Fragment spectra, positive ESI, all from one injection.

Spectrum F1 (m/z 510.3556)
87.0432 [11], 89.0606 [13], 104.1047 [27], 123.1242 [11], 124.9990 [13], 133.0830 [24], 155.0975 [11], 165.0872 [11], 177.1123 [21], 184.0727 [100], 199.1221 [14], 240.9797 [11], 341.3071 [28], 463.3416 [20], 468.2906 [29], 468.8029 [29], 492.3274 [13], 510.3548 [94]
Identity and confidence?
Best ion formula, uncertain: C25H53NO7P+. Eluted at 362 s.

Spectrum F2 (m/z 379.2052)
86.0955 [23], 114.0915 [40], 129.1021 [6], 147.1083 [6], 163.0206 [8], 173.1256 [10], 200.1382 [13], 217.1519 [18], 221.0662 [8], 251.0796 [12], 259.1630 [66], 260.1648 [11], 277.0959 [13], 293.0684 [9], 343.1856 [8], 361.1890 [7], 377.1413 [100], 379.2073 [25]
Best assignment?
Precursor loses C6H10O5 to 217.1519. By mass alone: 129.1021 C6H13N2O+, 114.0915 C6H12NO+, 86.0955 C5H12N+. Formula: undetermined. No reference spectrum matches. Eluted at 142 s.

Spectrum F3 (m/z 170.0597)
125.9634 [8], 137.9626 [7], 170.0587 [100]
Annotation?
Ion formula C11H8NO+; adduct and structure open. This ion alone may not settle the call. Eluted at 88 s.

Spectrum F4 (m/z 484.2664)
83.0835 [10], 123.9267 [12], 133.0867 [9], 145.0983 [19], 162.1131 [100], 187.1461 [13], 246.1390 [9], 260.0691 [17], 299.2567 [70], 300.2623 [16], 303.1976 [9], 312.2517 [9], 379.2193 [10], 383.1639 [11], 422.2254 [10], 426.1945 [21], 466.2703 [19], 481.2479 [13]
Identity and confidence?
Best ion formula, uncertain: C21H43NO9P+. A better scan would help confirm this. Eluted at 314 s.

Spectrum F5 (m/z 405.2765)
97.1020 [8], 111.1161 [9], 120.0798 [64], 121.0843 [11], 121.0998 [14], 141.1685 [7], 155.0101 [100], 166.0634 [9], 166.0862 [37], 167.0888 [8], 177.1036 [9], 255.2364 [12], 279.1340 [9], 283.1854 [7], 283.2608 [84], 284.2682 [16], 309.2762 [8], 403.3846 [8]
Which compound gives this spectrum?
By mass alone: 166.0862 C9H12NO2+, 121.0998 C9H13+, 120.0798 C8H10N+, 111.1161 C8H15+. Formula: undetermined. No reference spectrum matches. Eluted at 454 s.

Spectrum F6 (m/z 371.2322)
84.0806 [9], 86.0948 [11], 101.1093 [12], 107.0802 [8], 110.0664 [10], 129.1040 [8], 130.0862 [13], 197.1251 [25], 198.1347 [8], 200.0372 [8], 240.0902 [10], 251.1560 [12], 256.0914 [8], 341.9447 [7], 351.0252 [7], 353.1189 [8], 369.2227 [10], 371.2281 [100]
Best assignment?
By mass alone: 130.0862 C6H12NO2+, 107.0802 C3H11N2O2+, 84.0806 C5H10N+. Formula: undetermined. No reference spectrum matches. Eluted at 75 s.

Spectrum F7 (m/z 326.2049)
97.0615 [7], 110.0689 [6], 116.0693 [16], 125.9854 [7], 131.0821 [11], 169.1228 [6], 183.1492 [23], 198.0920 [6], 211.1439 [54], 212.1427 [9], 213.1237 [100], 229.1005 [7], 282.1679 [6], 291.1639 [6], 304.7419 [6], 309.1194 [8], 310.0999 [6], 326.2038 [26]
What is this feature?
By mass alone: 116.0693 C5H10NO2+. Formula: undetermined. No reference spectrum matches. Eluted at 114 s.

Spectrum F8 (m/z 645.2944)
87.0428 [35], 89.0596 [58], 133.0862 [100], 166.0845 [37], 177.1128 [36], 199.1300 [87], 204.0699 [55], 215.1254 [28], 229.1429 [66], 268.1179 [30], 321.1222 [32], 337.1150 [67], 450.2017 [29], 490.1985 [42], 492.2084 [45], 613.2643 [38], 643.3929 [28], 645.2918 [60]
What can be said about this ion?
Precursor loses CH4O to 613.2643. By mass alone: 89.0596 C4H9O2+, 87.0428 C4H7O2+. Formula: undetermined. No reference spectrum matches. Eluted at 249 s.

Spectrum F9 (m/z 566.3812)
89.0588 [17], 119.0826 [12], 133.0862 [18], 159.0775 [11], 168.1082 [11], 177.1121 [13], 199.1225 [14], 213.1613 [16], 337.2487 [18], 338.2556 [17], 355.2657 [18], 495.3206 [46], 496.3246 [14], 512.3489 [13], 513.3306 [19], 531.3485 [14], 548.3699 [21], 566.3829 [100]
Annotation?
Precursor loses H2O to 548.3699, 3 H2O to 512.3489. By mass alone: 89.0588 C4H9O2+. Formula: undetermined. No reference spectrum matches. Eluted at 242 s.

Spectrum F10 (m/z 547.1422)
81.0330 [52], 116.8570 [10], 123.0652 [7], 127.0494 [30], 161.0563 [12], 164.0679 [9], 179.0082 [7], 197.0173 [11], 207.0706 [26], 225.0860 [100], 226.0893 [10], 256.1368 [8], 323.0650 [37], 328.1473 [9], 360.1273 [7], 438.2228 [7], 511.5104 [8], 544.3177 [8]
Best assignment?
Likely formula C20H27N4O12P ([M+H]+, ion C20H28N4O12P+). Eluted at 119 s.
Peaks: 81.0330 C5H5O+ | 127.0494 C5H7N2O2+ | 161.0563 C8H7N3O+• | 197.0173 C7H5N2O5+ | 207.0706 C5H11N4O5+ | 256.1368 C9H22NO7+ | 328.1473 C14H22N3O6+
Candidates for C20H27N4O12P [M+H]+, with the chance of each: Cc1cn(C2CC(O)C(COP(=O)(O)OC3CC(n4cc(C)c(=O)[nH]c4=O)OC3CO)O2)c(=O)[nH]c1=O 0.45 | Cc1cn(C2CC(OP(=O)(O)OC3CC(n4cc(C)c(=O)[nH]c4=O)OC3CO)C(CO)O2)c(=O)[nH]c1=O 0.17 | Cc1cn(C2CC(OP(=O)(O)OCC3(CO)Cc4c(C)c(=O)[nH]c(=O)n4CO3)C(CO)O2)c(=O)[nH]c1=O 0.05 | none of these 0.33

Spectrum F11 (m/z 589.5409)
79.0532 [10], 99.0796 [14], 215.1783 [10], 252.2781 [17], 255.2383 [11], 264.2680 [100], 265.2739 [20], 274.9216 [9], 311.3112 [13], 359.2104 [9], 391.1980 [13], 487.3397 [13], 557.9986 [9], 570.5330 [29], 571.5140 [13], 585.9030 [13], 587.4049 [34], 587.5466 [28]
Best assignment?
Best ion formula, uncertain: C38H70NO3+. The selected precursor is its M+1 isotope peak. Eluted at 578 s.

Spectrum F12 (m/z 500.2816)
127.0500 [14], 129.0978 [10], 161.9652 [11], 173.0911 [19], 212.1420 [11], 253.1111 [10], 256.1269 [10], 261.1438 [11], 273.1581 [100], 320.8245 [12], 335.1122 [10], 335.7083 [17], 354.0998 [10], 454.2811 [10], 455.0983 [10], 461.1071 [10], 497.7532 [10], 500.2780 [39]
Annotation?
Formula: undetermined. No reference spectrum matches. Eluted at 122 s.

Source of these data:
Species: Homo sapiens
Instrument: maXis impact HD
Sample: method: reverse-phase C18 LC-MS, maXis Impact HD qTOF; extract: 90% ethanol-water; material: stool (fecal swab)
Project: American Gut Phase 1 - Metabolomics
MassIVE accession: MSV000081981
